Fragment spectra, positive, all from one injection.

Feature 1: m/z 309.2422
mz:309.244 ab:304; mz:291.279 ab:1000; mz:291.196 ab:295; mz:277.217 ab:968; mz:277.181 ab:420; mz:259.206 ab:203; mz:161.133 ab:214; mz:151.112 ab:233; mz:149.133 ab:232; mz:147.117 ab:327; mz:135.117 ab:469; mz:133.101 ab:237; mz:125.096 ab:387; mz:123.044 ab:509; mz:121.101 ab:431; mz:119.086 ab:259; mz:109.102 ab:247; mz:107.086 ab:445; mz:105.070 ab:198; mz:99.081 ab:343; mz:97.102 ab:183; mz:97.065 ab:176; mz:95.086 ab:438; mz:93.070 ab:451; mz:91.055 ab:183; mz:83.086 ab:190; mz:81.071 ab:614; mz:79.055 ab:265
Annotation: Composition C19H33O3+; not identified further. RT 9.0 min.
Assigned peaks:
309.244 C19H33O3+ precursor
277.217 C18H29O2+
259.206 C18H27O+
161.133 C12H17+
151.112 C10H15O+
149.133 C11H17+
147.117 C11H15+
135.117 C10H15+
133.101 C10H13+
125.096 C8H13O+
123.044 C7H7O2+
121.101 C9H13+
119.086 C9H11+
109.102 C8H13+
107.086 C8H11+
105.070 C8H9+
99.081 C6H11O+
97.102 C7H13+
97.065 C6H9O+
95.086 C7H11+
93.070 C7H9+
91.055 C7H7+
83.086 C6H11+
81.071 C6H9+
79.055 C6H7+

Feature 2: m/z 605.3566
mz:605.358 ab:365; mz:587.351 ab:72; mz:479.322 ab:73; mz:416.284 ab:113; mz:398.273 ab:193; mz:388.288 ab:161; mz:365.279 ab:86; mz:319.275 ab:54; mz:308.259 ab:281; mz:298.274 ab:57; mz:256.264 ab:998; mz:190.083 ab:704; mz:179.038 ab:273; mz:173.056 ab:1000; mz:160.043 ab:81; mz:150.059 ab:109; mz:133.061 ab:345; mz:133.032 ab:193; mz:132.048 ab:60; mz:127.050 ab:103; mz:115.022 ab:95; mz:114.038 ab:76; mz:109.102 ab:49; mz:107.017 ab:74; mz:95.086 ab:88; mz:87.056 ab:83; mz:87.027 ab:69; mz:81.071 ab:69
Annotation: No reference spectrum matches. Formula: undetermined. Small ions: 173.056 C6H9N2O4+, 127.050 C5H7N2O2+, 95.086 C7H11+, 87.056 C3H7N2O+, 81.071 C6H9+. RT 9.1 min.

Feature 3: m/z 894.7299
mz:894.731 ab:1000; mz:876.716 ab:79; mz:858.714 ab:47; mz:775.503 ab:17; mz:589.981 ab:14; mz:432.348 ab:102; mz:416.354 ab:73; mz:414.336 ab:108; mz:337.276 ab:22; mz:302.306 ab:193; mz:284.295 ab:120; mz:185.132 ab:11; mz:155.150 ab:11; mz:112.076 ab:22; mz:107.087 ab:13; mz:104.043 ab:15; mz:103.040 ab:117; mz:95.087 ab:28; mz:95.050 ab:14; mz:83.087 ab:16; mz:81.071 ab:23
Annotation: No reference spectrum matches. Formula: undetermined. Small ions: 112.076 C6H10NO+, 103.040 C4H7O3+, 95.087 C7H11+, 95.050 C6H7O+, 81.071 C6H9+. RT 9.0 min.

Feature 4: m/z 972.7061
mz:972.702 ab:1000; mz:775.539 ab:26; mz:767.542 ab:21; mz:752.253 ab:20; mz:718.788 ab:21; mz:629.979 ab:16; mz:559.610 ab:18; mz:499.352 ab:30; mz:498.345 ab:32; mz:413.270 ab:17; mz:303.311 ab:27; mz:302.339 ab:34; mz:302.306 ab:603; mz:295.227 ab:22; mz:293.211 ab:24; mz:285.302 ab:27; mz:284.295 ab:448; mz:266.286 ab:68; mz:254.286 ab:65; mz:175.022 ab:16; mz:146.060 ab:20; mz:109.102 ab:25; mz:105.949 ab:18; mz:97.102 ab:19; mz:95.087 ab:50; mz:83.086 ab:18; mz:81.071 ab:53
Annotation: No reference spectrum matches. Formula: undetermined. Small ions: 95.087 C7H11+, 81.071 C6H9+. RT 8.9 min.

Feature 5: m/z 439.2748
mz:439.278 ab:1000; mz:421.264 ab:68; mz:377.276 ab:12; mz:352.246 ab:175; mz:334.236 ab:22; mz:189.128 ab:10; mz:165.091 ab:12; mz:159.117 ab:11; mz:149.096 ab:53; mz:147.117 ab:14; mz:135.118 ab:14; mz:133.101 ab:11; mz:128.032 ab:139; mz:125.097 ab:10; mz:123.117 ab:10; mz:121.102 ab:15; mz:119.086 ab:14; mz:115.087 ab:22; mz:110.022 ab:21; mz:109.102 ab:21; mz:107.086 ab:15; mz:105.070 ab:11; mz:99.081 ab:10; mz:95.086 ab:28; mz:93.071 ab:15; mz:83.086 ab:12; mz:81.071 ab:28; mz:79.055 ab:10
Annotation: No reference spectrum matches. Formula: undetermined. Losses from the precursor: H2O to 421.264. Small ions: 159.117 C12H15+, 149.096 C10H13O+, 147.117 C11H15+, 135.118 C10H15+, 133.101 C10H13+, 125.097 C8H13O+, 123.117 C9H15+, 121.102 C9H13+, 119.086 C9H11+, 115.087 C5H11N2O+, 109.102 C8H13+, 107.086 C8H11+, 105.070 C8H9+, 99.081 C6H11O+, 95.086 C7H11+, 93.071 C7H9+, 83.086 C6H11+, 81.071 C6H9+, 79.055 C6H7+. RT 9.0 min.

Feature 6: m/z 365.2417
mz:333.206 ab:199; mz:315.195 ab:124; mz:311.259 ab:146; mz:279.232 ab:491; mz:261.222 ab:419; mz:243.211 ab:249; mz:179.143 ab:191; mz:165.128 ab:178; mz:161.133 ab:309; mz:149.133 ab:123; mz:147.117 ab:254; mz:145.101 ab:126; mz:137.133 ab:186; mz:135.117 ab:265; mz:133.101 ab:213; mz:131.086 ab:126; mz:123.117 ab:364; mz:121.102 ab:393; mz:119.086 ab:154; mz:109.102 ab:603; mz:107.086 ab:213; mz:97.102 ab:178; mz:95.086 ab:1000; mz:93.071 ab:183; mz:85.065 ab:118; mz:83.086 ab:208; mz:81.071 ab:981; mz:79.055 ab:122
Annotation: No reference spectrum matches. Formula: undetermined. Small ions: 161.133 C12H17+, 149.133 C11H17+, 147.117 C11H15+, 145.101 C11H13+, 137.133 C10H17+, 135.117 C10H15+, 133.101 C10H13+, 131.086 C10H11+, 123.117 C9H15+, 121.102 C9H13+, 119.086 C9H11+, 109.102 C8H13+, 107.086 C8H11+, 97.102 C7H13+, 95.086 C7H11+, 93.071 C7H9+, 85.065 C5H9O+, 83.086 C6H11+, 81.071 C6H9+, 79.055 C6H7+. RT 9.1 min.

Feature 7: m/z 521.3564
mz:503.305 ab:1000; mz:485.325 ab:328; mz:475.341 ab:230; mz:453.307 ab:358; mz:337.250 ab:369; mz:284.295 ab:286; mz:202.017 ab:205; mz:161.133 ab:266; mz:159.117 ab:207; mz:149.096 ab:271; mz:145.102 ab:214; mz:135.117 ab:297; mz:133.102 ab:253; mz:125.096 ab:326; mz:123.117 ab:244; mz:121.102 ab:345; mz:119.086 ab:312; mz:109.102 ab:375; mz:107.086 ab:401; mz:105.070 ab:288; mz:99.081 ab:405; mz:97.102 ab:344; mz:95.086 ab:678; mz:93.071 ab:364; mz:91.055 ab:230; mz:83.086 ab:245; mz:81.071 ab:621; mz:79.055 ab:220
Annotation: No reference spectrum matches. Formula: undetermined. Small ions: 161.133 C12H17+, 159.117 C12H15+, 149.096 C10H13O+, 145.102 C11H13+, 135.117 C10H15+, 133.102 C10H13+, 123.117 C9H15+, 121.102 C9H13+, 119.086 C9H11+, 109.102 C8H13+, 107.086 C8H11+, 105.070 C8H9+, 99.081 C6H11O+, 97.102 C7H13+, 95.086 C7H11+, 93.071 C7H9+, 91.055 C7H7+, 83.086 C6H11+, 81.071 C6H9+, 79.055 C6H7+. RT 8.9 min.

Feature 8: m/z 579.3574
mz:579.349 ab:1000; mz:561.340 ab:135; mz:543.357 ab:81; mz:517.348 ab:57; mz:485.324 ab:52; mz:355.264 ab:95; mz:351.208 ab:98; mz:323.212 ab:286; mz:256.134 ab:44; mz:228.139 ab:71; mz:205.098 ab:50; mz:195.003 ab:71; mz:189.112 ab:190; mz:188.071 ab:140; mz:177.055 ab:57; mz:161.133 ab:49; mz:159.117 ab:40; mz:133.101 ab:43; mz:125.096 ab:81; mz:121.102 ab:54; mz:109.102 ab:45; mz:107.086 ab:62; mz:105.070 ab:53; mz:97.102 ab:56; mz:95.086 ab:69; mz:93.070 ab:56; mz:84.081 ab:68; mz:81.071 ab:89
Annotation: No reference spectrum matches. Ranked ion formulas (unconfirmed): C30H51N4O5S+ 0.09. Small ions: 161.133 C12H17+, 159.117 C12H15+, 133.101 C10H13+, 125.096 C8H13O+, 121.102 C9H13+, 109.102 C8H13+, 107.086 C8H11+, 105.070 C8H9+, 97.102 C7H13+, 95.086 C7H11+, 93.070 C7H9+, 84.081 C5H10N+, 81.071 C6H9+. RT 8.9 min.

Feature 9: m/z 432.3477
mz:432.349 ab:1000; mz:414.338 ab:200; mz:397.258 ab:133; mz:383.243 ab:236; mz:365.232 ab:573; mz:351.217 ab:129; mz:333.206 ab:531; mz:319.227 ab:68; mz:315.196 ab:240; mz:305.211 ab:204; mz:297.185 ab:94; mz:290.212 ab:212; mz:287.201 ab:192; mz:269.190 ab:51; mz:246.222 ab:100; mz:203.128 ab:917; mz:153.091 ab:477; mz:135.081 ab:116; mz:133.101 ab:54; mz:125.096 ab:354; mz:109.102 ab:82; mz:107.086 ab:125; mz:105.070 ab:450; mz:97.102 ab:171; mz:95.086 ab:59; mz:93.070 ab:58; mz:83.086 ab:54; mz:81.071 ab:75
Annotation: Composition C27H46NO3+; not identified further. This scan alone may not settle the call. RT 9.1 min.

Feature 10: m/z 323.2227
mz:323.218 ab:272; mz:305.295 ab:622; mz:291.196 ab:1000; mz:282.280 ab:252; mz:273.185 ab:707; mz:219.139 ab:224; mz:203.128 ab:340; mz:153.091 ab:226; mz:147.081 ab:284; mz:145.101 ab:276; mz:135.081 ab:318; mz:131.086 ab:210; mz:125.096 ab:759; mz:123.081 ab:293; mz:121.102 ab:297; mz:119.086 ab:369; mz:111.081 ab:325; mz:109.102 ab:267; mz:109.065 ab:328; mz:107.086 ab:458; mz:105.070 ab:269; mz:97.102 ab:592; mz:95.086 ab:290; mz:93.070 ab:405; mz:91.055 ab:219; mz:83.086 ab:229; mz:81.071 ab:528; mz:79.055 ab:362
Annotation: A weak lead: FA 18:4;O2 methyl ester, C19H30O4, [M+H]+. RT 9.2 min.
Assigned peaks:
291.196 C18H27O3+
273.185 C18H25O2+
219.139 C14H19O2+
203.128 C10H19O4+
153.091 C9H13O2+
147.081 C10H11O+
145.101 C11H13+
135.081 C9H11O+
131.086 C10H11+
125.096 C8H13O+
123.081 C8H11O+
121.102 C9H13+
119.086 C9H11+
111.081 C7H11O+
109.102 C8H13+
109.065 C7H9O+
107.086 C8H11+
105.070 C8H9+
97.102 C7H13+
95.086 C7H11+
93.070 C7H9+
91.055 C7H7+
83.086 C6H11+
81.071 C6H9+
79.055 C6H7+

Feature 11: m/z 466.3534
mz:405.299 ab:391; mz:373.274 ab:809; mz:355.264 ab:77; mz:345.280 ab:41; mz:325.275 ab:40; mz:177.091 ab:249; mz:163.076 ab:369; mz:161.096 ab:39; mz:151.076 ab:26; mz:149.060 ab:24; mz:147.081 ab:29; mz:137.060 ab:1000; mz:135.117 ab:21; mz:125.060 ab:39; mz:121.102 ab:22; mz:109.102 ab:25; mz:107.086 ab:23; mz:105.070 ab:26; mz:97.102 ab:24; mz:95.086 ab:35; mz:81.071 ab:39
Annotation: Ion formula probably C25H49NNaO5+. Another ion of the same compound would help confirm this. RT 9.0 min.
Assigned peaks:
405.299 C23H42NaO4+
345.280 C23H37O2+
177.091 C11H13O2+
163.076 C10H11O2+
137.060 C8H9O2+

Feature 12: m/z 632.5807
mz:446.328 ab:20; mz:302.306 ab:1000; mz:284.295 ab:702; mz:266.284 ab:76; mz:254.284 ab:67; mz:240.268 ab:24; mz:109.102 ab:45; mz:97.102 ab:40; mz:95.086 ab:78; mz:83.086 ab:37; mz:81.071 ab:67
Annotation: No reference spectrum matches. Ranked ion formulas (unconfirmed): C37H78NO6+ 0.51. Top candidate: [M+NH4]+ of C37H74O6. Under C37H78NO6+: fragments: 302.306 C18H40NO2+, 284.295 C18H38NO+, 266.284 C18H36N+, 254.284 C17H36N+, 109.102 C8H13+, 97.102 C7H13+, 95.086 C7H11+, 81.071 C6H9+. RT 9.0 min.

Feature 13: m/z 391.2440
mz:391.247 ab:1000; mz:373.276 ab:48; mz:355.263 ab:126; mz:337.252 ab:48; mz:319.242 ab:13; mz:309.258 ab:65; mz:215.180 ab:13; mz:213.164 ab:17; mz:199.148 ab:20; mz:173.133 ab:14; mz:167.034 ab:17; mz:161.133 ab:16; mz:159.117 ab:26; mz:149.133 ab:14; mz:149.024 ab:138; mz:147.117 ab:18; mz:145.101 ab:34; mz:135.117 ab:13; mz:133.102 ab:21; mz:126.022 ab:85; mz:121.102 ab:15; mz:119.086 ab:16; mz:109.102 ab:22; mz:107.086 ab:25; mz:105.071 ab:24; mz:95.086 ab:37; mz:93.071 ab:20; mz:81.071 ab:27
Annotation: Ion C21H36NaO5+, likely [M+Na]+ of C21H36O5; structure open. RT 9.0 min.
Assigned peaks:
391.247 C21H36NaO5+ precursor
215.180 C16H23+
213.164 C16H21+
199.148 C15H19+
173.133 C13H17+
167.034 C8H7O4+
161.133 C12H17+
159.117 C12H15+
149.133 C11H17+
149.024 C8H5O3+
147.117 C11H15+
145.101 C11H13+
135.117 C10H15+
133.102 C10H13+
121.102 C9H13+
119.086 C9H11+
109.102 C8H13+
107.086 C8H11+
105.071 C8H9+
95.086 C7H11+
93.071 C7H9+
81.071 C6H9+

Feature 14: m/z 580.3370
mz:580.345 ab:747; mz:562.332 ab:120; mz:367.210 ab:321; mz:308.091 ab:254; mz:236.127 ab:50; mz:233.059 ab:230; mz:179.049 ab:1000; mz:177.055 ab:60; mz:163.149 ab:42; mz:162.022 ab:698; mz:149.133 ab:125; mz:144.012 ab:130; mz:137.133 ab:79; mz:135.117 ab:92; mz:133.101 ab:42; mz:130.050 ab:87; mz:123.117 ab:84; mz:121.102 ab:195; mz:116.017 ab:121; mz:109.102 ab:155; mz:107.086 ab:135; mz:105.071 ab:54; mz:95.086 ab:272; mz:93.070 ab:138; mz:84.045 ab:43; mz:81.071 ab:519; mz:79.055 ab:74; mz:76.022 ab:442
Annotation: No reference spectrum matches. Formula: undetermined. Small ions: 149.133 C11H17+, 137.133 C10H17+, 135.117 C10H15+, 130.050 C5H8NO3+, 123.117 C9H15+, 121.102 C9H13+, 109.102 C8H13+, 107.086 C8H11+, 105.071 C8H9+, 95.086 C7H11+, 93.070 C7H9+, 81.071 C6H9+, 79.055 C6H7+. RT 9.1 min.

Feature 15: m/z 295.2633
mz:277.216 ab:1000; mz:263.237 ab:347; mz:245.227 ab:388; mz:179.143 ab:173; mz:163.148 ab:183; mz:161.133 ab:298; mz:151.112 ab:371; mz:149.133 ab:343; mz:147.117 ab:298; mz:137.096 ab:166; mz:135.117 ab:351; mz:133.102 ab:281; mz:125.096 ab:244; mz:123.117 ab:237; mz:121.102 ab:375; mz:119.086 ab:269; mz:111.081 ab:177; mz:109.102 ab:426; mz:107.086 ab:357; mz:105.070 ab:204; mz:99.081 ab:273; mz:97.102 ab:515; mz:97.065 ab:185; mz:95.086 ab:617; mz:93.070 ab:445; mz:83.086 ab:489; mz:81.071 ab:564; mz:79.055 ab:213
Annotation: Composition C19H35O2+; not identified further. Likely class: Fatty Acyls. RT 9.0 min.
Assigned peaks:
263.237 C18H31O+
245.227 C18H29+
179.143 C12H19O+
163.148 C12H19+
161.133 C12H17+
151.112 C10H15O+
149.133 C11H17+
147.117 C11H15+
137.096 C9H13O+
135.117 C10H15+
133.102 C10H13+
125.096 C8H13O+
123.117 C9H15+
121.102 C9H13+
119.086 C9H11+
111.081 C7H11O+
109.102 C8H13+
107.086 C8H11+
105.070 C8H9+
99.081 C6H11O+
97.102 C7H13+
97.065 C6H9O+
95.086 C7H11+
93.070 C7H9+
83.086 C6H11+
81.071 C6H9+
79.055 C6H7+

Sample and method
Organism: Mus musculus
Mass spectrometer: Q Exactive
Preparation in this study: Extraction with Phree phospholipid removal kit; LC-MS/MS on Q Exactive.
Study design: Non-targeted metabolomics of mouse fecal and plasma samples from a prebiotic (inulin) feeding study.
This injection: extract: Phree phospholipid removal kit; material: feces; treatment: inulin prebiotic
Project: Plasma and Fecal Samples
Tags: metabolomics, plasma
